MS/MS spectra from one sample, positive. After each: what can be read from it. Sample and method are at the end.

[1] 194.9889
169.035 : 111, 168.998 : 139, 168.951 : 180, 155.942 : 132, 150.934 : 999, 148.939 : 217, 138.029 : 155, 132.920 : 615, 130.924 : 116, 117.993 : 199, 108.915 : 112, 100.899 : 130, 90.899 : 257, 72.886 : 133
Reads as inorganic or metal-containing ion. Confidence 0.80. Observed at 2.3 min.

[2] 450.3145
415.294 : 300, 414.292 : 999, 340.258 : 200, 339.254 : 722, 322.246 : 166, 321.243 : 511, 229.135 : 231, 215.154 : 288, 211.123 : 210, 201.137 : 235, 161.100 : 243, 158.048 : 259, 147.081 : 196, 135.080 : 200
Neutral losses: 2 H2O to 414.292. Observed at 4.3 min.

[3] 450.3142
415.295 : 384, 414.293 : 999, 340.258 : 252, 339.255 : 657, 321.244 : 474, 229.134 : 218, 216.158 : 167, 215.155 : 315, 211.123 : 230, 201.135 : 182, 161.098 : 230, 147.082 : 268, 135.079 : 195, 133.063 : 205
Neutral losses: 2 H2O to 414.293. Observed at 4.3 min.

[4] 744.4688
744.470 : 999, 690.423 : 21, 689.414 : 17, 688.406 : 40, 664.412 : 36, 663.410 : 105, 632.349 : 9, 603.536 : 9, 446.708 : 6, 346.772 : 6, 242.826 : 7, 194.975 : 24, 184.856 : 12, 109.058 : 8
Neutral losses: C4H8 to 688.406. Ranked ion formulas (unconfirmed): C40H67NNaO10+ (75% of fragment height). Observed at 6.6 min.

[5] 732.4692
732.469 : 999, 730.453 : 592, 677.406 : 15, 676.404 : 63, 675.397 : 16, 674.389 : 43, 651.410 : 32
Neutral losses: C4H8 to 676.404. Ranked ion formulas (unconfirmed): C39H67NNaO10+ (96% of fragment height). Observed at 6.6 min.

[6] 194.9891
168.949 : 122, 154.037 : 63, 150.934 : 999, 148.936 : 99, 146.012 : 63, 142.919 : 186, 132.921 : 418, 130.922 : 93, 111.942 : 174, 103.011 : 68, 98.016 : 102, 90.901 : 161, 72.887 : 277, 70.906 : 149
Reads as inorganic or metal-containing ion. Confidence 0.80. Observed at 2.4 min.

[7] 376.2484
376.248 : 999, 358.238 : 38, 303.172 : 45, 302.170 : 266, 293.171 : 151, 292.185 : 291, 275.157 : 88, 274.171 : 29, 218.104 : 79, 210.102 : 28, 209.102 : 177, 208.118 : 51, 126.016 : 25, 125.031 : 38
Neutral losses: H2O to 358.238. Ranked ion formulas (unconfirmed): C17H34N3O6+ (70% of fragment height). Observed at 4.4 min.

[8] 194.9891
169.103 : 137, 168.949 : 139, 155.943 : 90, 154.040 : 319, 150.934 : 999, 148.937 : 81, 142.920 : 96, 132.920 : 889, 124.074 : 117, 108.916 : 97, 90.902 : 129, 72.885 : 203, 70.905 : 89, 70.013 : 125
Reads as inorganic or metal-containing ion. Confidence 0.80. Observed at 2.1 min.

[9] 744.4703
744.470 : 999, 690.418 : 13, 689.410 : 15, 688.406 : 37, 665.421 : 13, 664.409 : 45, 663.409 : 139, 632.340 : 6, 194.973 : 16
Neutral losses: C4H8 to 688.406. Ranked ion formulas (unconfirmed): C40H67NNaO10+ (100% of fragment height). Observed at 6.7 min.

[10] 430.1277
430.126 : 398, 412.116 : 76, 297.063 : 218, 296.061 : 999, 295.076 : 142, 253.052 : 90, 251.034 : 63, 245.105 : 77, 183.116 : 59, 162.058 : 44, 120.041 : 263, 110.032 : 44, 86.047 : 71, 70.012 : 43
Ranked ion formulas (unconfirmed): C17H24N3O8S+ (90% of fragment height). Observed at 2.8 min.

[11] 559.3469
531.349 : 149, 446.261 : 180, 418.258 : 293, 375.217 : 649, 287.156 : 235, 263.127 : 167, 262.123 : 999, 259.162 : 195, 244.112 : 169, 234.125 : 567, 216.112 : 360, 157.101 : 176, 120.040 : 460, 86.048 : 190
Neutral losses: CO to 531.349. Observed at 4.8 min.

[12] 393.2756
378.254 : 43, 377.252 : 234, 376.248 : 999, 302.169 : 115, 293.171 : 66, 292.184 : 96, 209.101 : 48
Neutral losses: NH3 to 376.248. Ranked ion formulas (unconfirmed): C22H37N2O4+ (51% of fragment height). Observed at 4.5 min.

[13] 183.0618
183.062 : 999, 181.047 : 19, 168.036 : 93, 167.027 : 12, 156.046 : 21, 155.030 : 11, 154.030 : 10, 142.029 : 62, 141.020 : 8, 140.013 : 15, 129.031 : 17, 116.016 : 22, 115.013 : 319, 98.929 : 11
Ranked ion formulas (unconfirmed): C4H11N2O6+ (43% of fragment height). Observed at 2.8 min.

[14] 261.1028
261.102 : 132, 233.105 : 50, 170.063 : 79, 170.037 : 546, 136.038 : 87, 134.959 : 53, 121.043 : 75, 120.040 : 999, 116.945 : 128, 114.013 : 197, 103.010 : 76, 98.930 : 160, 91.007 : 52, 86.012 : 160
Ranked ion formulas (unconfirmed): C9H17N4O3S+ (73% of fragment height). Observed at 2.6 min.

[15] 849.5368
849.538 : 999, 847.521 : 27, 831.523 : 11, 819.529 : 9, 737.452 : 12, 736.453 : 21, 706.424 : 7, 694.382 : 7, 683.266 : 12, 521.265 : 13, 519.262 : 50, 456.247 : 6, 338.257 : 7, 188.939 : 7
Neutral losses: H2O to 831.523, CH2O to 819.529. Observed at 5.6 min.

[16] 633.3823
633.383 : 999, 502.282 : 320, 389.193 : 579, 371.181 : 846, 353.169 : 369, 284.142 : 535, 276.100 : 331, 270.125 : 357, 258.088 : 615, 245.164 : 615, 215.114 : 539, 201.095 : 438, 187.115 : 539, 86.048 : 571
No annotation. Observed at 3.2 min.

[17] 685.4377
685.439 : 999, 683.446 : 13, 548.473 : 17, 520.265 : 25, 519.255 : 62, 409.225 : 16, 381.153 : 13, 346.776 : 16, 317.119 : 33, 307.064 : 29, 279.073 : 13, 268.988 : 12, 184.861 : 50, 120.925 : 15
The ion is C42H63NaO4P+. This ion alone may not settle the call. Observed at 6.7 min.

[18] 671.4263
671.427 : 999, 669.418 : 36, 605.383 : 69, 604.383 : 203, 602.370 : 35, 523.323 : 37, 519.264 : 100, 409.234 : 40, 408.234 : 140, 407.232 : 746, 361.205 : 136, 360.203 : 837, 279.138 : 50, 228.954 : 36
Ranked ion formulas (unconfirmed): C36H60N2NaO8+ (79% of fragment height). Observed at 6.3 min.

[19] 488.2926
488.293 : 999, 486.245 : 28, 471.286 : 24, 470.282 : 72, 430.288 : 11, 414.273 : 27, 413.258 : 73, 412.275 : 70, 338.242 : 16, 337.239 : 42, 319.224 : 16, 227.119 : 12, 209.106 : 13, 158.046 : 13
Neutral losses: H2O to 470.282, C2H5NO2 to 413.258. Ranked ion formulas (unconfirmed): C30H38N3O3+ (88% of fragment height). If right, neutral C30H37N3O3, [M+H]+. Assuming C30H38N3O3+: peaks explained: 470.282 C30H36N3O2+, 430.288 C28H36N3O+, 413.258 C28H33N2O+, 412.275 C28H34N3+, 319.224 C20H31O3+, 227.119 C14H15N2O+, 209.106 C14H13N2+. Observed at 3.9 min.

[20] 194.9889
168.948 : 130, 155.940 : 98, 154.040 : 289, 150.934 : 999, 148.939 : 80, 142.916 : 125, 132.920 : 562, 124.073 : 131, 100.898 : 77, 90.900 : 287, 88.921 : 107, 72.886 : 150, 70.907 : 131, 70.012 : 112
Reads as inorganic or metal-containing ion. Confidence 0.80. Observed at 2.1 min.

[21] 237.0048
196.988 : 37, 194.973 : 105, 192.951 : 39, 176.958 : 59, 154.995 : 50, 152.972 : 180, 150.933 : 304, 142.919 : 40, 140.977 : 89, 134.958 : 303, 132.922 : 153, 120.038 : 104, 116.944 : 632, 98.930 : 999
Reads as inorganic or metal-containing ion. Confidence 0.80. Observed at 1.8 min.

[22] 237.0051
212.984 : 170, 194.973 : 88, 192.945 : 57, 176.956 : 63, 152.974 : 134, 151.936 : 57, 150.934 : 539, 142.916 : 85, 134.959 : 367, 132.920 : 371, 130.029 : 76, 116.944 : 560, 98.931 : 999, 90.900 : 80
Reads as inorganic or metal-containing ion. Confidence 0.80. Observed at 1.8 min.

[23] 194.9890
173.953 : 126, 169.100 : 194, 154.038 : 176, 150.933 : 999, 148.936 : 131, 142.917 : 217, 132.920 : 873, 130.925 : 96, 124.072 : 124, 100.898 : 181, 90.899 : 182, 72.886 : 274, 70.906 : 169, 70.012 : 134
Reads as inorganic or metal-containing ion. Confidence 0.80. Observed at 2.1 min.

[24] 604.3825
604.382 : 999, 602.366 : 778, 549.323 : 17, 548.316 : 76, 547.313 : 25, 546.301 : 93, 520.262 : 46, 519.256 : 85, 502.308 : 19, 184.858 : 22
Ranked ion formulas (unconfirmed): C32H55NNaO8+ (76% of fragment height). Observed at 6.3 min.

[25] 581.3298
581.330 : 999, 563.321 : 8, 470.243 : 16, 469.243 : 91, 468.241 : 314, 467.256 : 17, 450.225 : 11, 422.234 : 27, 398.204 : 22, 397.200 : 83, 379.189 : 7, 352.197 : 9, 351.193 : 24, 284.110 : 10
Unassigned. Observed at 4.7 min.

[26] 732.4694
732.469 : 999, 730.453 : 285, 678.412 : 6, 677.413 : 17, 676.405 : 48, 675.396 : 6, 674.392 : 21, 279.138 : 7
Neutral losses: C4H8 to 676.405. Ranked ion formulas (unconfirmed): C41H66NO10+ (95% of fragment height); C39H67NNaO10+ (95% of fragment height). Observed at 6.6 min.

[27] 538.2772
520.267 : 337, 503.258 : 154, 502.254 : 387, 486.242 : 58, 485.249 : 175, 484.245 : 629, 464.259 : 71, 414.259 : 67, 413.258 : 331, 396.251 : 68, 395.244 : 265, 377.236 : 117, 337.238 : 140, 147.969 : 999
Neutral losses: H2O to 520.267, 2 H2O to 502.254, 3 H2O to 484.245. Ranked ion formulas (unconfirmed): C22H46NNaO10P+ (94% of fragment height); C28H45NO5PS+ (94% of fragment height). Observed at 3.7 min.

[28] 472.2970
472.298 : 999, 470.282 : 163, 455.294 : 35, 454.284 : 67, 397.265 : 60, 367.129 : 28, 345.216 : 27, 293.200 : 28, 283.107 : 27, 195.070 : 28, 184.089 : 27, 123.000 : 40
Neutral losses: H2O to 454.284, C2H5NO2 to 397.265. Observed at 4.3 min.

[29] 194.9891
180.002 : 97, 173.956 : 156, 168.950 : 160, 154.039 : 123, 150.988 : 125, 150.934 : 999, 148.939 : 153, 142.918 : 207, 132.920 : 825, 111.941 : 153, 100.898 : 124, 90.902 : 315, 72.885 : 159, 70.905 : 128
Reads as inorganic or metal-containing ion. Confidence 0.80. Observed at 2.3 min.

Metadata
Species: Photobacterium galatheae
Mass spectrometer: impact HD
Run details: extract: methanol; setting: growth temperature 28 C; strain: DSM 100496; medium: DSMZ medium 830
Study: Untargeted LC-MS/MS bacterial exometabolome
